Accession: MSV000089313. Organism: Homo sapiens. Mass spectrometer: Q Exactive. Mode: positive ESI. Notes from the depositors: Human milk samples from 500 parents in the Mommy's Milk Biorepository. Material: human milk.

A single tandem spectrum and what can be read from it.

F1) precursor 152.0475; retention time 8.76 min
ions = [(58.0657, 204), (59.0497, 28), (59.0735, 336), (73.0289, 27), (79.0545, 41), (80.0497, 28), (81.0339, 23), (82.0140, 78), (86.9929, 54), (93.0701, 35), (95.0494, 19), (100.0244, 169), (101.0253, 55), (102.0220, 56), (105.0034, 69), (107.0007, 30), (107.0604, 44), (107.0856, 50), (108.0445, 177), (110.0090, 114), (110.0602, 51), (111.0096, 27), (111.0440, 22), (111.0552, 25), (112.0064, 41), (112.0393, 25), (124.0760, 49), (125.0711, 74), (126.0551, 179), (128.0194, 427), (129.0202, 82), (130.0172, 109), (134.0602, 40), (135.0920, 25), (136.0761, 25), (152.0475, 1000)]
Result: Ion formula probably C6H11KNO+. Another ion of the same compound would help confirm this.
